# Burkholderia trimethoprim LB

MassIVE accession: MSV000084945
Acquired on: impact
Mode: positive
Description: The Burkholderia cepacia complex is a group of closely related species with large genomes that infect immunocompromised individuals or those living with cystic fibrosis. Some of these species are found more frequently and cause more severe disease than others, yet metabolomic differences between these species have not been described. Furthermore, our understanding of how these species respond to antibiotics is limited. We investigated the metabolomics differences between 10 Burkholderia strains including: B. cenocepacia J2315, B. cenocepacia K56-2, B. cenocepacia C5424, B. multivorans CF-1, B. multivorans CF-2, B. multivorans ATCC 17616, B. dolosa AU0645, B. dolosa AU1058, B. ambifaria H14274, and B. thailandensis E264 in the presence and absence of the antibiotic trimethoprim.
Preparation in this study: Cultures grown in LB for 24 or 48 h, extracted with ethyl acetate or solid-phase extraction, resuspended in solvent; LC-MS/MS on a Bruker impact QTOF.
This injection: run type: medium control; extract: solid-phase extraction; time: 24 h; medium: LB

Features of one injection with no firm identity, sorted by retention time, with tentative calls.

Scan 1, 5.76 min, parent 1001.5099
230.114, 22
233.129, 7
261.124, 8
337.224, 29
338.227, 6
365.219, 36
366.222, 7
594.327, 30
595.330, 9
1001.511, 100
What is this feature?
[M+H]+ of C50H68N10O12; a weak lead is CCC(C)C(NC(=O)C1CCCN1C(=O)CNC(=O)C1CCCN1C(=O)C(Cc1ccccc1)NC(=O)C1CCCN1C(=O)C(N)Cc1ccc(O)cc1)C(=O)N1CCCC1C(=O)NC(CC(N)=O)C(=O)O or something close to it. Likely class: Carboxylic acids and derivatives. Confidence 0.51.
Ranked candidates for C50H68N10O12 [M+H]+: 0.38 CCC(C)C(NC(=O)C1CCCN1C(=O)CNC(=O)C1CCCN1C(=O)C(Cc1ccccc1)NC(=O)C1CCCN1C(=O)C(N)Cc1ccc(O)cc1)C(=O)N1CCCC1C(=O)NC(CC(N)=O)C(=O)O; 0.62 something else
Peak formulas, by exact mass: 233.129 = C13H17N2O2+; 261.124 = C14H17N2O3+; 1001.511 = C50H69N10O12+ precursor

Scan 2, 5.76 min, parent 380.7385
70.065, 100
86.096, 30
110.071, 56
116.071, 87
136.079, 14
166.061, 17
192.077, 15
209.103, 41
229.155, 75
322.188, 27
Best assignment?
Small ions: 116.071 C5H10NO2+, 110.071 C5H8N3+, 86.096 C5H12N+, 70.065 C4H8N+. No confident formula. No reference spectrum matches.

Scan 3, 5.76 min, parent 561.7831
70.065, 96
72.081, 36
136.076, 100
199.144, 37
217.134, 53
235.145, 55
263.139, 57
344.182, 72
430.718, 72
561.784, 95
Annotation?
Small ions: 136.076 C8H10NO+, 72.081 C4H10N+, 70.065 C4H8N+. No confident formula. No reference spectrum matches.

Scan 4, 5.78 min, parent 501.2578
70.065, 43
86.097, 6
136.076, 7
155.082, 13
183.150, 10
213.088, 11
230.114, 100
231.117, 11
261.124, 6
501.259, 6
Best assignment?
Small ions: 136.076 C8H10NO+, 86.097 C5H12N+, 70.065 C4H8N+. No confident formula. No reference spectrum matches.

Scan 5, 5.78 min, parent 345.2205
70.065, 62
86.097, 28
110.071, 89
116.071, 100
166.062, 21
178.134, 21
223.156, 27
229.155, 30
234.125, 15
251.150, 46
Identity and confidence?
Small ions: 116.071 C5H10NO2+, 86.097 C5H12N+, 70.065 C4H8N+. No confident formula. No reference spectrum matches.

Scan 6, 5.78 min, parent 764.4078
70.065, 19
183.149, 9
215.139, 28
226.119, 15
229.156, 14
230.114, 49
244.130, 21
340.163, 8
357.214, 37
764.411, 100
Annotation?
Small ions: 70.065 C4H8N+. No confident formula. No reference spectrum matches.

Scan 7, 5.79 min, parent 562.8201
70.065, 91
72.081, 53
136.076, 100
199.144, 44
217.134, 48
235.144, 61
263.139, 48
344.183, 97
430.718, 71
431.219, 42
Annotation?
Small ions: 136.076 C8H10NO+, 72.081 C4H10N+, 70.065 C4H8N+. No confident formula. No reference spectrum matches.

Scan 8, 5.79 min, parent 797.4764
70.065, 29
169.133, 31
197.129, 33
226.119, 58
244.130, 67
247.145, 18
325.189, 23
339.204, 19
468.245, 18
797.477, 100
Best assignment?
Best ion formula, uncertain: C37H65N8O11+. This scan alone may not settle the call. Confidence 0.74.
Peak formulas, by exact mass: 70.065 = C4H8N+; 169.133 = C9H17N2O+; 197.129 = C10H17N2O2+; 226.119 = C10H16N3O3+; 244.130 = C11H14N7+; 325.189 = C20H25N2O2+; 339.204 = C17H23N8+; 468.245 = C21H34N5O7+; 797.477 = C37H65N8O11+ precursor
